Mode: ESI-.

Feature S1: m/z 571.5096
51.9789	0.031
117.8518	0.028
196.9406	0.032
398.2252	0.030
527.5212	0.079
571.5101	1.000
Ion formula probably C38H67O3-. A better scan would help confirm this. Eluted at 21.6 min. Collision energy 21.5.

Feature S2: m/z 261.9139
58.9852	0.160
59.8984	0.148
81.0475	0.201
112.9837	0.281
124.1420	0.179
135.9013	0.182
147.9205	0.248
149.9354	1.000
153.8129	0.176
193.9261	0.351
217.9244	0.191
Likely inorganic or metal-containing ion. Estimated probability 0.80. Eluted at 21.6 min. Collision energy 21.5.

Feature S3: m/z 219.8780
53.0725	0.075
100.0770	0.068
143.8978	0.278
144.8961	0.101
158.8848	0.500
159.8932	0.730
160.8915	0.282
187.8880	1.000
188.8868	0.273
Likely inorganic or metal-containing ion. Estimated probability 0.80. Eluted at 21.6 min. Collision energy 21.5.

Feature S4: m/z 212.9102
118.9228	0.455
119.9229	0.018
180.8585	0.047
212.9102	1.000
Likely inorganic or metal-containing ion. Estimated probability 0.80. Eluted at 21.6 min. Collision energy 21.5.

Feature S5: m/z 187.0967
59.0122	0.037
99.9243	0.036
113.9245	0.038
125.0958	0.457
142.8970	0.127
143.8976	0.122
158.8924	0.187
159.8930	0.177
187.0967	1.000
Likely inorganic or metal-containing ion. A better scan would help confirm this. Estimated probability 0.78. Eluted at 21.6 min. Collision energy 21.5.

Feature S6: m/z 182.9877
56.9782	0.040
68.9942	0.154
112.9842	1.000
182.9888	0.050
Likely inorganic or metal-containing ion. A better scan would help confirm this. Estimated probability 0.78. Eluted at 21.6 min. Collision energy 21.5.

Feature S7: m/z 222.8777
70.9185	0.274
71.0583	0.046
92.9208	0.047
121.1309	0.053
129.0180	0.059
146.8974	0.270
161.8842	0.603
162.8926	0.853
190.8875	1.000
Likely inorganic or metal-containing ion. Estimated probability 0.80. Eluted at 21.7 min. Collision energy 21.5.

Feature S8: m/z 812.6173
264.8621	0.073
265.2191	0.122
279.2327	1.000 = C18H31O2-
353.3421	0.246 = C23H45O2-
356.6517	0.083
398.8551	0.083
507.4744	0.074
812.6154	0.552 = precursor
Likely formula C46H88NO8P ([M-H]-, ion C46H87NO8P-). Estimated probability 0.71. Eluted at 21.7 min. Collision energy 21.5.

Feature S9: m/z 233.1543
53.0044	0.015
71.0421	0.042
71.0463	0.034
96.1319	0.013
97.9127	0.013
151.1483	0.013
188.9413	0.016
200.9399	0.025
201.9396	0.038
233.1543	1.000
Likely inorganic or metal-containing ion. A better scan would help confirm this. Estimated probability 0.78. Eluted at 21.7 min. Collision energy 21.5.

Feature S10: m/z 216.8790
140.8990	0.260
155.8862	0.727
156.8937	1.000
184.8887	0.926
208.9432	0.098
Likely inorganic or metal-containing ion. Estimated probability 0.80. Eluted at 21.7 min. Collision energy 21.5.

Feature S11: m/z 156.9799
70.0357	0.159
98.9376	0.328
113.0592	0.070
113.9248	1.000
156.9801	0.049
Likely inorganic or metal-containing ion. Estimated probability 0.80. Eluted at 21.7 min. Collision energy 21.5.

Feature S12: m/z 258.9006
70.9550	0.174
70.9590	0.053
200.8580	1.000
Likely inorganic or metal-containing ion. Estimated probability 0.65. Eluted at 21.7 min. Collision energy 21.5.

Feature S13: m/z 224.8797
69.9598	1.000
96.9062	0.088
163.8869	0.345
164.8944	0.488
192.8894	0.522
Likely inorganic or metal-containing ion. Estimated probability 0.65. Eluted at 21.7 min. Collision energy 21.5.

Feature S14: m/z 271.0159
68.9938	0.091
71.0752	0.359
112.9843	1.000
Likely inorganic or metal-containing ion. A better scan would help confirm this. Estimated probability 0.78. Eluted at 21.7 min. Collision energy 21.5.

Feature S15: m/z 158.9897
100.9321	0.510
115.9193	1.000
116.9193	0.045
Likely inorganic or metal-containing ion. Estimated probability 0.80. The spectrum may be mixed. Eluted at 21.7 min. Collision energy 21.5.

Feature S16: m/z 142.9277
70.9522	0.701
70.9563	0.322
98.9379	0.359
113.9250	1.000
Likely inorganic or metal-containing ion. Estimated probability 0.80. Eluted at 21.7 min. Collision energy 21.5.

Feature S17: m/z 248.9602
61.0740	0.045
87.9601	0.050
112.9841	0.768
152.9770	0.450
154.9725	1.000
Likely inorganic or metal-containing ion. Estimated probability 0.80. Eluted at 21.7 min. Collision energy 21.5.

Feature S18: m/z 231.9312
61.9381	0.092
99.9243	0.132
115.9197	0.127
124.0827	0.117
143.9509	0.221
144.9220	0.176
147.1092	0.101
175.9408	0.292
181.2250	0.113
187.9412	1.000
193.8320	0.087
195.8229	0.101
Likely inorganic or metal-containing ion. Estimated probability 0.80. Eluted at 21.7 min. Collision energy 21.5.

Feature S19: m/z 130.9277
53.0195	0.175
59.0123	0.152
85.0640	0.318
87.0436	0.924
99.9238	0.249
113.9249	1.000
Likely inorganic or metal-containing ion. Estimated probability 0.80. The spectrum may be mixed. Eluted at 21.7 min. Collision energy 21.5.

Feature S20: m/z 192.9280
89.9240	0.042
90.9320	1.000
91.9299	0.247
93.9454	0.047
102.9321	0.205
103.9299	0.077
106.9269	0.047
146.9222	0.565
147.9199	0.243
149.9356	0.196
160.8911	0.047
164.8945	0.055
Likely inorganic or metal-containing ion. Estimated probability 0.80. Eluted at 21.7 min. Collision energy 21.5.

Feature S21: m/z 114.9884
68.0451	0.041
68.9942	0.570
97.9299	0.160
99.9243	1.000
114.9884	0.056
Likely inorganic or metal-containing ion. A better scan would help confirm this. Estimated probability 0.78. The spectrum may be mixed. Eluted at 21.7 min. Collision energy 21.5.

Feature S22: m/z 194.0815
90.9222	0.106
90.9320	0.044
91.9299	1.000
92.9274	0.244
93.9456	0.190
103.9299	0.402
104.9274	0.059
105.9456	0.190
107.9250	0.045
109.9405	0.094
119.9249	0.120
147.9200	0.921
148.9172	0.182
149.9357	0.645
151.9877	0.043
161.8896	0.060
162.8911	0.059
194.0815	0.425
Likely inorganic or metal-containing ion. Estimated probability 0.80. The spectrum may be mixed. Eluted at 21.7 min. Collision energy 21.5.

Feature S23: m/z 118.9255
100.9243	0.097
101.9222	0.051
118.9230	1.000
Likely inorganic or metal-containing ion. A better scan would help confirm this. Estimated probability 0.78. The spectrum may be mixed. Eluted at 21.7 min. Collision energy 21.5.

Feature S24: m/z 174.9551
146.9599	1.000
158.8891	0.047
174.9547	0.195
Likely inorganic or metal-containing ion. A better scan would help confirm this. Estimated probability 0.78. Eluted at 21.7 min. Collision energy 21.5.

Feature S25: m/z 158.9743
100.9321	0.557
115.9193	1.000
Likely inorganic or metal-containing ion. Estimated probability 0.80. Eluted at 21.8 min. Collision energy 21.5.

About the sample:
Source: Solanum lycopersicum
Acquired on: Thermo Q Exactive Plus Orbitrap
Extract: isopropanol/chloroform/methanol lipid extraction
Material: roots
Treatment: control (no waterlogging)
Strain: Moneymaker
Method: C30 reversed phase, negative mode
Dataset: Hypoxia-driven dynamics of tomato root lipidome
